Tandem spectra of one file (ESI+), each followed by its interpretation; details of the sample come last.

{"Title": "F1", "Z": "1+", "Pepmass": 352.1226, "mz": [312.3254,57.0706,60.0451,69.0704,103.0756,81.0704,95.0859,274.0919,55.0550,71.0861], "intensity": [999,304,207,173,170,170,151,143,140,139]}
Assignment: Likely formula C13H21NO10 ([M+H]+, ion C13H22NO10+). RT = 3.6 min.
Peak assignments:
- 274.0919: C11H16NO7+
- 103.0756: C5H11O2+
- 95.0859: C7H11+
- 81.0704: C6H9+
- 71.0861: C5H11+
- 69.0704: C5H9+
- 60.0451: C2H6NO+
- 57.0706: C4H9+
- 55.0550: C4H7+

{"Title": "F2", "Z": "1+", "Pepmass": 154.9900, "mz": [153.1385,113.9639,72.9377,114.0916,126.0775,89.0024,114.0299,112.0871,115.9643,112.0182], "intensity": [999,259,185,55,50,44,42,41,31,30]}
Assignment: No confident match or formula. RT = 3.6 min

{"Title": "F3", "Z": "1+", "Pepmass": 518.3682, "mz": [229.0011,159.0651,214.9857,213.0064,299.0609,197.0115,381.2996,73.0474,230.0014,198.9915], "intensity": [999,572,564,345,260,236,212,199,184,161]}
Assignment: Likely formula C27H48O8 ([M+NH4]+, ion C27H52NO8+). RT = 3.5 min

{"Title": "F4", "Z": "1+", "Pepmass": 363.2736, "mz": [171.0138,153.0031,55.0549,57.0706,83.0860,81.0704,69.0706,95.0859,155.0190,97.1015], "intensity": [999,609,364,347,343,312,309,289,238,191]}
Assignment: Ion formula probably C19H39O6+. The call may need more than this one scan. RT = 3.6 min.
Peak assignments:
- 97.1015: C7H13+
- 95.0859: C7H11+
- 83.0860: C6H11+
- 81.0704: C6H9+
- 69.0706: C5H9+
- 57.0706: C4H9+
- 55.0549: C4H7+

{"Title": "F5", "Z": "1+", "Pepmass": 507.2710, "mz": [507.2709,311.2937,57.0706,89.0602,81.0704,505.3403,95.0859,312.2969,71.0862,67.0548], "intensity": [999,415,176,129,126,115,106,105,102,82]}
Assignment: Ranked ion formulas (unconfirmed): C24H44O9P+ (81% of fragment height). By mass alone: 95.0859 C7H11+, 89.0602 C4H9O2+, 81.0704 C6H9+, 71.0862 C5H11+, 67.0548 C5H7+, 57.0706 C4H9+. RT = 3.5 min

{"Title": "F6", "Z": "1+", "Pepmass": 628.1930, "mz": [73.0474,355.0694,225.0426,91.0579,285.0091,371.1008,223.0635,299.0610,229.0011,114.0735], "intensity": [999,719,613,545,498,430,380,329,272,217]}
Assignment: Not annotated. RT = 3.6 min

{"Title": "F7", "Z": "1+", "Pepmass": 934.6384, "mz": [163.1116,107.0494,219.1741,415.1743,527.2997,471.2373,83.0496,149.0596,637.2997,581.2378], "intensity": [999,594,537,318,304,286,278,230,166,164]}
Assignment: [M+NH4]+ of C56H84O10, probably CC(C)(C)c1cc(CCC(=O)OCC(CO)(COC(=O)CCc2cc(C(C)(C)C)c(O)c(C(C)(C)C)c2)COC(=O)CCc2cc(C(C)(C)C)c(O)c(C(C)(C)C)c2)cc(C(C)(C)C)c1O. RT = 3.7 min.
Possible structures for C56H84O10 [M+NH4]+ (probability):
- CC(C)(C)c1cc(CCC(=O)OCC(CO)(COC(=O)CCc2cc(C(C)(C)C)c(O)c(C(C)(C)C)c2)COC(=O)CCc2cc(C(C)(C)C)c(O)c(C(C)(C)C)c2)cc(C(C)(C)C)c1O, p=0.75
- none of these, p=0.25
Peak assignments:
- 637.2997: C36H45O10+
- 581.2378: C32H37O10+
- 527.2997: C31H43O7+
- 471.2373: C27H35O7+
- 415.1743: C23H27O7+
- 219.1741: C15H23O+ from *Cc1cc(C(C)(C)C)c(O)c(C(C)(C)C)c1
- 163.1116: C11H15O+
- 149.0596: C9H9O2+
- 107.0494: C7H7O+ hydroxybenzyl
- 83.0496: C5H7O+

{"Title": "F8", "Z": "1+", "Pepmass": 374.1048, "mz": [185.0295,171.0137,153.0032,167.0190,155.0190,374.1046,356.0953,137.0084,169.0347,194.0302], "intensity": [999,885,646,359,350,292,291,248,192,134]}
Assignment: Likely formula C13H21NO10 ([M+Na]+, ion C13H21NNaO10+). This scan alone may not settle the call. RT = 3.7 min.
Possible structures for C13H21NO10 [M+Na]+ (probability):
- N-Acetyl-9-O-acetylneuraminic acid, CC(=O)NC1C(O)CC(O)(C(=O)O)OC1C(O)C(O)COC(C)=O, p=0.08
- CC(=O)NC1C(C(O)C(O)CO)OC(O)(C(=O)O)CC1(O)C(C)=O, p=0.03
- none of these, p=0.89
Peak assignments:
- 374.1046: C13H21NNaO10+ (precursor)
- 356.0953: C13H19NNaO9+
- 194.0302: C5H8NO7+
- 185.0295: C4H9O8+
- 171.0137: C3H7O8+
- 169.0347: C4H9O7+
- 167.0190: C4H7O7+
- 155.0190: C3H7O7+
- 153.0032: C3H5O7+
- 137.0084: C3H5O6+

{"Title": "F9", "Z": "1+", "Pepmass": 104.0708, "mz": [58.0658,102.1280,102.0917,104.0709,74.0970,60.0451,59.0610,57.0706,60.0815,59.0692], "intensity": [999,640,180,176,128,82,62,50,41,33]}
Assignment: Ion formula probably C4H10NO2+. RT = 3.6 min.
Peak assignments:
- 104.0709: C4H10NO2+ (precursor)
- 60.0815: C3H10N+
- 60.0451: C2H6NO+
- 58.0658: C3H8N+

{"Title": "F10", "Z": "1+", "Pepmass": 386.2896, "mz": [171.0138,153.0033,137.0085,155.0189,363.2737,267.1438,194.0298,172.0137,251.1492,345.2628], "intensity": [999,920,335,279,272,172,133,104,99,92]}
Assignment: Ion formula probably C21H40NO5+. Another ion of the same compound would help confirm this. Some main peaks are unassigned, so the spectrum may be mixed. RT = 3.7 min

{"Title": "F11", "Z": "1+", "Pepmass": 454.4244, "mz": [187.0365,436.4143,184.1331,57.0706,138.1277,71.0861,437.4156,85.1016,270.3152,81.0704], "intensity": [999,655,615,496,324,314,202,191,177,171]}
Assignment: Composition C28H56NO3+; not identified further. RT = 3.6 min.
Peak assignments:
- 436.4143: C28H54NO2+
- 270.3152: C18H40N+
- 184.1331: C10H18NO2+
- 138.1277: C9H16N+
- 85.1016: C6H13+
- 81.0704: C6H9+
- 71.0861: C5H11+
- 57.0706: C4H9+

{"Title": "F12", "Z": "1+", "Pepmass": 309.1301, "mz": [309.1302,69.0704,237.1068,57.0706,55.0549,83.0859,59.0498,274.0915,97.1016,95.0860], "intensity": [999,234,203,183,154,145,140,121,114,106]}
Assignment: Ion formula probably C14H22NaO6+. Another ion of the same compound would help confirm this. RT = 3.6 min.
Peak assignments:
- 309.1302: C14H22NaO6+ (precursor)
- 97.1016: C7H13+
- 95.0860: C7H11+
- 83.0859: C6H11+
- 69.0704: C5H9+
- 59.0498: C3H7O+
- 57.0706: C4H9+
- 55.0549: C4H7+

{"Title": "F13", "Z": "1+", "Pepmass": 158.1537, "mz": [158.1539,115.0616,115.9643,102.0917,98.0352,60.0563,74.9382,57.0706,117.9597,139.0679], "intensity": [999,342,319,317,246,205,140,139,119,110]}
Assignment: Likely formula C9H19NO ([M+H]+, ion C9H20NO+). RT = 3.7 min

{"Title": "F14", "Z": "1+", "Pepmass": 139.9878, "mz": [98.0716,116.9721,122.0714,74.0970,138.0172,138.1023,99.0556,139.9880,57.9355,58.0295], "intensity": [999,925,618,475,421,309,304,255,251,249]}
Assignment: Not annotated. RT = 3.6 min

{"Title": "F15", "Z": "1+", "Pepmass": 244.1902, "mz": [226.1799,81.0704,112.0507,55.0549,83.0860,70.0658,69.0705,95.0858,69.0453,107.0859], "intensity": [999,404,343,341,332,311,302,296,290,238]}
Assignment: Likely formula C13H25NO3 ([M+H]+, ion C13H26NO3+). Class: Fatty Acyls. RT = 3.6 min.
Possible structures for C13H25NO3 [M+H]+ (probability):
- 13-amino-13-oxotridecanoic acid, NC(=O)CCCCCCCCCCCC(=O)O (in silico), p=0.10
- none of these, p=0.90
Peak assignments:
- 226.1799: C13H24NO2+
- 107.0859: C8H11+
- 95.0858: C7H11+
- 83.0860: C6H11+
- 81.0704: C6H9+
- 70.0658: C4H8N+
- 69.0705: C5H9+
- 55.0549: C4H7+

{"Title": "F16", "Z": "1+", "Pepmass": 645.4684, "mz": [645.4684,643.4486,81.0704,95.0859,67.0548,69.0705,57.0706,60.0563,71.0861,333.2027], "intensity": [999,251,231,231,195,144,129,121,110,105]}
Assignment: Ion formula probably C37H66NaO7+. Another ion of the same compound would help confirm this. RT = 3.7 min.
Peak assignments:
- 645.4684: C37H66NaO7+ (precursor)
- 95.0859: C7H11+
- 81.0704: C6H9+
- 71.0861: C5H11+
- 69.0705: C5H9+
- 67.0548: C5H7+
- 57.0706: C4H9+

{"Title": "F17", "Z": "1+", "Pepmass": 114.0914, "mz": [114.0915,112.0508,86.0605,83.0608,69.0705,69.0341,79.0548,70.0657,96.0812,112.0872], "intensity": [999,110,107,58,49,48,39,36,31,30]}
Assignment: Likely formula C6H11NO ([M+H]+, ion C6H12NO+). RT = 3.5 min.
Possible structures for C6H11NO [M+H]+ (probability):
- Caprolactam, OC1=NCCCCC1, p=0.05
- 1-Ethyl-2-pyrrolidinone, CCN1CCCC1=O, p=0.05
- none of these, p=0.90
Peak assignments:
- 114.0915: C6H12NO+ (precursor)
- 96.0812: C6H10N+
- 86.0605: C4H8NO+
- 79.0548: C6H7+
- 70.0657: C4H8N+
- 69.0705: C5H9+
- 69.0341: C4H5O+

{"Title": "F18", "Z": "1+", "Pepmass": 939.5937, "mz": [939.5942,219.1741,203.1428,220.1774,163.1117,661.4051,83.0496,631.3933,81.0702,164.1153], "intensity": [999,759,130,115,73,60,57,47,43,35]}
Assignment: [M+Na]+ of C56H84O10; best candidate, uncertain: CC(C)(C)c1cc(CCC(=O)OCC(CO)(COC(=O)CCc2cc(C(C)(C)C)c(O)c(C(C)(C)C)c2)COC(=O)CCc2cc(C(C)(C)C)c(O)c(C(C)(C)C)c2)cc(C(C)(C)C)c1O. RT = 3.7 min.
Possible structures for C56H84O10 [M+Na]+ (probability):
- CC(C)(C)c1cc(CCC(=O)OCC(CO)(COC(=O)CCc2cc(C(C)(C)C)c(O)c(C(C)(C)C)c2)COC(=O)CCc2cc(C(C)(C)C)c(O)c(C(C)(C)C)c2)cc(C(C)(C)C)c1O, p=0.64
- none of these, p=0.36
Peak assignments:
- 939.5942: C56H84NaO10+ (precursor)
- 219.1741: C15H23O+
- 203.1428: C14H19O+
- 163.1117: C11H15O+
- 83.0496: C5H7O+
- 81.0702: C6H9+

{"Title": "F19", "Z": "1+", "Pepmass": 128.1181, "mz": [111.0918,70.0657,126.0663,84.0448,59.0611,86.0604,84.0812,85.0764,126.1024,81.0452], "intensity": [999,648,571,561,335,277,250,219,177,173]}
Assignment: Likely formula C6H13N3 ([M+H]+, ion C6H14N3+). RT = 3.6 min.
Possible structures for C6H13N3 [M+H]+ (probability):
- NCCN1C=CNCC1 (in silico), p=0.09
- CCN1C=CN(N)CC1 (in silico), p=0.05
- none of these, p=0.86
Peak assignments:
- 111.0918: C6H11N2+
- 85.0764: C4H9N2+
- 84.0812: C5H10N+
- 70.0657: C4H8N+
- 59.0611: C2H7N2+

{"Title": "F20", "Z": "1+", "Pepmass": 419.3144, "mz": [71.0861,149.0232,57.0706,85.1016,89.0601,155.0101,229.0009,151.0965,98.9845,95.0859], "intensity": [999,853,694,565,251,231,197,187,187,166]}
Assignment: Likely formula C26H42O4 ([M+H]+, ion C26H43O4+). RT = 3.6 min.
Possible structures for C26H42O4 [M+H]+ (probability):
- Diisononyl phthalate, CC(C)CCCCCCOC(=O)c1ccccc1C(=O)OCCCCCCC(C)C, p=0.27
- 2-(16-methylheptadecoxycarbonyl)benzoic acid, CC(C)CCCCCCCCCCCCCCCOC(=O)c1ccccc1C(=O)O, p=0.06
- bis(2,3-dimethylheptan-2-yl) benzene-1,2-dicarboxylate, CCCCC(C)C(C)(C)OC(=O)c1ccccc1C(=O)OC(C)(C)C(C)CCCC, p=0.04
- 2-octadecoxycarbonylbenzoic acid, CCCCCCCCCCCCCCCCCCOC(=O)c1ccccc1C(=O)O, p=0.04
- none of these, p=0.59
Peak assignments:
- 151.0965: C6H15O4+
- 149.0232: C8H5O3+
- 95.0859: C7H11+
- 85.1016: C6H13+
- 71.0861: C5H11+
- 57.0706: C4H9+

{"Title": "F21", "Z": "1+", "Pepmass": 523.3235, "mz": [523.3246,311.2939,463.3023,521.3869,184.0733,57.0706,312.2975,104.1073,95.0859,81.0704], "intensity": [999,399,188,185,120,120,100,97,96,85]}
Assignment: Neutral losses: C2H4O2 to 463.3023. By mass alone: 104.1073 C5H14NO+, 95.0859 C7H11+, 81.0704 C6H9+. RT = 3.5 min

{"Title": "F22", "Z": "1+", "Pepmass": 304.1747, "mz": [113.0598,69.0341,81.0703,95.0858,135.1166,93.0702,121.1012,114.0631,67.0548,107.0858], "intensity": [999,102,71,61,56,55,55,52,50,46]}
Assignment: [M+NH4]+ of C14H22O6, probably C=C(C)C(=O)OCCOCCOCCOC(=O)C(=C)C. Class: Carboxylic acids and derivatives. RT = 3.5 min.
Possible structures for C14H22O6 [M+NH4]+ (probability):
- C=C(C)C(=O)OCCOCCOCCOC(=O)C(=C)C, p=0.71
- none of these, p=0.29
Peak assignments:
- 135.1166: C10H15+
- 121.1012: C9H13+
- 113.0598: C6H9O2+ from *CCOC(=O)C(=C)C
- 107.0858: C8H11+
- 95.0858: C7H11+
- 93.0702: C7H9+
- 81.0703: C6H9+
- 69.0341: C4H5O+ from *C(=O)C(=C)C
- 67.0548: C5H7+

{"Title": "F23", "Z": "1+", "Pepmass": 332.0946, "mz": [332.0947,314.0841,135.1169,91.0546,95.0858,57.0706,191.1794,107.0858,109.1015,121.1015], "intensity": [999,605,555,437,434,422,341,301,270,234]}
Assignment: Ranked ion formulas (unconfirmed): C11H19NNaO9+ (84% of fragment height); C17H18NO4S+ (80% of fragment height). If right, neutral C11H19NO9, [M+Na]+. If C11H19NNaO9+: assigned ions: 314.0841 C11H17NNaO8+, 121.1015 C9H13+, 109.1015 C8H13+, 107.0858 C8H11+, 95.0858 C7H11+, 91.0546 C7H7+, 57.0706 C4H9+. Neutral losses: H2O to 314.0841. RT = 3.5 min

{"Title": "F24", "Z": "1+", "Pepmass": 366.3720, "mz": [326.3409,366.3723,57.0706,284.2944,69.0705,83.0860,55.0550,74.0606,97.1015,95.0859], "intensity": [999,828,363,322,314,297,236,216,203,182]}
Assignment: Likely formula C24H47NO ([M+H]+, ion C24H48NO+). RT = 3.6 min.
Peak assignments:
- 366.3723: C24H48NO+ (precursor)
- 326.3409: C21H44NO+
- 284.2944: C18H38NO+
- 97.1015: C7H13+
- 95.0859: C7H11+
- 83.0860: C6H11+
- 74.0606: C3H8NO+
- 69.0705: C5H9+
- 57.0706: C4H9+
- 55.0550: C4H7+

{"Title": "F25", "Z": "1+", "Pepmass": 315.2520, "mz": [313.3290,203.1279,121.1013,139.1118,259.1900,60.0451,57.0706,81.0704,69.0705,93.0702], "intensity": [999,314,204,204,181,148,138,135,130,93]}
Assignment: Composition C18H35O4+; not identified further. RT = 3.6 min.
Peak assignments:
- 259.1900: C14H27O4+
- 203.1279: C10H19O4+
- 139.1118: C9H15O+
- 121.1013: C9H13+
- 93.0702: C7H9+
- 81.0704: C6H9+
- 69.0705: C5H9+
- 57.0706: C4H9+

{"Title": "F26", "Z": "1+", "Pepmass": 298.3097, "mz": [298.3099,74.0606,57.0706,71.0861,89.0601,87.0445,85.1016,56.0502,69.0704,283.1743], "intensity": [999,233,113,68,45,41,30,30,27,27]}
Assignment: Likely formula C19H39NO ([M+H]+, ion C19H40NO+). RT = 3.7 min.
Possible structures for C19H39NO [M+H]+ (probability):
- N-hexadecyl-N-methylacetamide, CCCCCCCCCCCCCCCCN(C)C(C)=O, p=0.10
- none of these, p=0.90
Peak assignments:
- 298.3099: C19H40NO+ (precursor)
- 85.1016: C6H13+
- 74.0606: C3H8NO+
- 71.0861: C5H11+
- 69.0704: C5H9+
- 57.0706: C4H9+
- 56.0502: C3H6N+

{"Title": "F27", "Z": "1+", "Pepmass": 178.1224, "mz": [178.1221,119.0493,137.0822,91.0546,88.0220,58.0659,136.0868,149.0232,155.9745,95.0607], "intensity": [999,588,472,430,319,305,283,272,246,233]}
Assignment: Likely formula C11H15NO ([M+H]+, ion C11H16NO+). RT = 3.7 min

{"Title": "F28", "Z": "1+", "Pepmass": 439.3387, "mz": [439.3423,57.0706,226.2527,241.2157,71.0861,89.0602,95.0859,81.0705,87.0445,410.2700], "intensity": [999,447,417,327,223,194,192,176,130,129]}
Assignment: By mass alone: 95.0859 C7H11+, 89.0602 C4H9O2+, 87.0445 C4H7O2+, 81.0705 C6H9+, 71.0861 C5H11+, 57.0706 C4H9+. RT = 3.4 min

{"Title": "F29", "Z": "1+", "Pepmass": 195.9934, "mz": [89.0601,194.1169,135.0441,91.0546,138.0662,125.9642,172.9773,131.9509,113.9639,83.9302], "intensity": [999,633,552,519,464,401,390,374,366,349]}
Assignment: Reads as inorganic or metal-containing ion. This scan alone may not settle the call. RT = 3.6 min

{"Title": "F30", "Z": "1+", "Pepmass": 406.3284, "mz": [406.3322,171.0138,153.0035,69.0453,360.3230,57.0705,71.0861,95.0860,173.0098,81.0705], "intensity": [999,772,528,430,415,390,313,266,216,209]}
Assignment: Neutral losses: CH2O2 to 360.3230. By mass alone: 95.0860 C7H11+, 81.0705 C6H9+, 71.0861 C5H11+, 69.0453 C3H5N2+, 57.0705 C4H9+. RT = 3.6 min

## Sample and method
MS platform: Q Exactive
Study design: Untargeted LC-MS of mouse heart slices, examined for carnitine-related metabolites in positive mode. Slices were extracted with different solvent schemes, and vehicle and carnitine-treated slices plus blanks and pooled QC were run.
Sample: method: C8 column, positive mode, Q Exactive; run type: blank
Project: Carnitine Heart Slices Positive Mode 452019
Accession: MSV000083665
